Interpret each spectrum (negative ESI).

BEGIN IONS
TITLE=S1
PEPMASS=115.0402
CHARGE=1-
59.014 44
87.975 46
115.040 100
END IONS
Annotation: Composition C5H7O3-; not identified further. This scan alone may not settle the call. RT 140 s. Energy setting: 77.

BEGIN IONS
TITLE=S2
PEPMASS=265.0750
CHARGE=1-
59.014 100 C2H3O2-
73.940 8
79.958 10
96.960 23 HO4S-
119.930 7
245.725 8
END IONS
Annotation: Tentative composition C10H17O6S-. This scan alone may not settle the call. RT 141 s. Energy setting: 77.

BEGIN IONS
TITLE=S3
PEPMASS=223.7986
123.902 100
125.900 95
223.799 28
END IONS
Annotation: Reads as inorganic or metal-containing ion. This scan alone may not settle the call. RT 142 s. Energy setting: 77.

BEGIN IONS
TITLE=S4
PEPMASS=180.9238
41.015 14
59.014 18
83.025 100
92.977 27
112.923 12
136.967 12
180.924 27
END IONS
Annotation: Unassigned. RT 143 s. Energy setting: 77.

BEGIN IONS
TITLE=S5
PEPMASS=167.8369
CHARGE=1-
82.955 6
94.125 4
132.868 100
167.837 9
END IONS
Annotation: Reads as inorganic or metal-containing ion. This scan alone may not settle the call. RT 143 s. Energy setting: 77.

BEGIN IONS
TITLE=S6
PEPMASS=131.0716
85.066 96 C5H9O- loss of CH2O2
91.859 6
131.072 100 C6H11O3- (precursor)
END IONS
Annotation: Composition C6H11O3-; not identified further. This scan alone may not settle the call. RT 143 s. Energy setting: 77.

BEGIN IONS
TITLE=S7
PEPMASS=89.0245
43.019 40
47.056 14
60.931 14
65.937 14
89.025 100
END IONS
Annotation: Composition C3H5O3-; not identified further. RT 143 s. Energy setting: 77.

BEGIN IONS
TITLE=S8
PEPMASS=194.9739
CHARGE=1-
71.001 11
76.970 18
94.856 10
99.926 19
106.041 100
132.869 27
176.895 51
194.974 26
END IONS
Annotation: Reads as inorganic or metal-containing ion. RT 144 s. Energy setting: 77.

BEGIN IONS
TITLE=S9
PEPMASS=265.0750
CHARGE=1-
59.014 100 C2H3O2-
73.075 7
79.957 8
96.960 14 HO4S-
END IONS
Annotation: Tentative composition C10H17O6S-. This scan alone may not settle the call. RT 144 s. Energy setting: 77.

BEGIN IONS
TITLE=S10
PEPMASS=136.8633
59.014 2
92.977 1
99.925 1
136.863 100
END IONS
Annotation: Reads as inorganic or metal-containing ion. This scan alone may not settle the call. RT 145 s. Energy setting: 77.

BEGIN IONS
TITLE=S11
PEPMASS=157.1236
59.014 77 C2H3O2- loss of C7H14
75.925 10
112.922 27
157.124 100 C9H17O2- (precursor)
END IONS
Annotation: Likely formula C9H18O2 ([M-H]-, ion C9H17O2-). The spectrum may be mixed. RT 145 s. Energy setting: 77.
Possible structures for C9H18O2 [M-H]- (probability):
Heptyl acetate, CCCCCCCOC(C)=O (0.26)
not listed (0.74)

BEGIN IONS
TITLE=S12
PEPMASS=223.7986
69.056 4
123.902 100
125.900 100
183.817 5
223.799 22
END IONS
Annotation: Reads as inorganic or metal-containing ion. This scan alone may not settle the call. RT 145 s. Energy setting: 77.

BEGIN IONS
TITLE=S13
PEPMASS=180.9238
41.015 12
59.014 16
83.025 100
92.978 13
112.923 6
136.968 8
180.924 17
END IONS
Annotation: Unassigned. RT 146 s. Energy setting: 77.

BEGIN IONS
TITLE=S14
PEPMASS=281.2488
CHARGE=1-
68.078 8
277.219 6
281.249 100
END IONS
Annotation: Composition C18H33O2-; not identified further. This scan alone may not settle the call. RT 146 s. Energy setting: 77.

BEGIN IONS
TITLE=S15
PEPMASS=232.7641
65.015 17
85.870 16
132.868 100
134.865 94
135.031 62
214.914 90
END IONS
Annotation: Reads as inorganic or metal-containing ion. The spectrum may be mixed. RT 146 s. Energy setting: 77.

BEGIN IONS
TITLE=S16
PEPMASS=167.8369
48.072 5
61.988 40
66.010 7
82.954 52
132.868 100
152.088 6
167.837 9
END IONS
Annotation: Reads as inorganic or metal-containing ion. RT 147 s. Energy setting: 77.

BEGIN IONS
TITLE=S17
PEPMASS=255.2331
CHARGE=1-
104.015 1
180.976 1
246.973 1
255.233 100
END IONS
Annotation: Composition C16H31O2-; not identified further. May be an in-source fragment. RT 147 s. Energy setting: 77.

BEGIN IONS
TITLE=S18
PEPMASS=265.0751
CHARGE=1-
59.014 100 C2H3O2-
96.960 32 HO4S-
108.039 8
169.200 8
END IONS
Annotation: Likely formula C10H18O6S ([M-H]-, ion C10H17O6S-). RT 147 s. Energy setting: 77.

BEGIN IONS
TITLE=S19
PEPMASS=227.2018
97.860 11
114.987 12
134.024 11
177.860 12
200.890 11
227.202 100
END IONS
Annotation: Composition C14H27O2-; not identified further. RT 147 s. Energy setting: 77.

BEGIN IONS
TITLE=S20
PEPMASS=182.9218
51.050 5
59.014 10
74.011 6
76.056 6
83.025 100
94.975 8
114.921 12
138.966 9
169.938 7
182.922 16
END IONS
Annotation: No confident match or formula. The spectrum may be mixed. RT 147 s. Energy setting: 77.

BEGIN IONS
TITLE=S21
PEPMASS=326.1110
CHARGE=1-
59.014 10 C2H3O2-
79.957 6
83.908 6
107.037 6 C4H3N4-
134.047 100 C5H4N5- deprotonated adenine
END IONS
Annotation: Likely Adenosine, Nc1ncnc2c1ncn2C1OC(CO)C(O)C1O (C10H13N5O4, [M+CH3COO]-). Likely class: Purine nucleosides. RT 149 s. Energy setting: 77.
Possible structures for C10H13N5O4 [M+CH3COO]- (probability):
Adenosine, Nc1ncnc2c1ncn2C1OC(CO)C(O)C1O (0.71)
not listed (0.29)

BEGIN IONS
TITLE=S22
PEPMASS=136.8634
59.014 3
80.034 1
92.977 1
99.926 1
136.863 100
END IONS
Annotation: Reads as inorganic or metal-containing ion. This scan alone may not settle the call. RT 149 s. Energy setting: 77.

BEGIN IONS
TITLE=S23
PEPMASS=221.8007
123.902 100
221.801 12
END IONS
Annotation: Reads as inorganic or metal-containing ion. RT 149 s. Energy setting: 77.

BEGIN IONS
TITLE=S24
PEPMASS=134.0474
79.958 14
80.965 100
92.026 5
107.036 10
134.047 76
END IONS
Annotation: Composition C5H4N5-; not identified further. May be an in-source fragment. Much of the strong signal is not assigned to this ion. The spectrum may be mixed. RT 149 s. Energy setting: 77.

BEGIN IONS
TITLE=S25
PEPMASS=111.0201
41.999 100 CNO- loss of C3H3NO
57.980 8
111.020 57 C4H3N2O2- (precursor)
END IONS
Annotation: Composition C4H3N2O2-; not identified further. This scan alone may not settle the call. RT 149 s. Energy setting: 77.

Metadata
Instrument: Thermo Orbitrap Exploris 240
Preparation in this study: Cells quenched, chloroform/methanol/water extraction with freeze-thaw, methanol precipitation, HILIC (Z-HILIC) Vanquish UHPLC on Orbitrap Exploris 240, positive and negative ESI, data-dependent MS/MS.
Run type: pooled QC
This injection: material: Bacterial cells
Dataset: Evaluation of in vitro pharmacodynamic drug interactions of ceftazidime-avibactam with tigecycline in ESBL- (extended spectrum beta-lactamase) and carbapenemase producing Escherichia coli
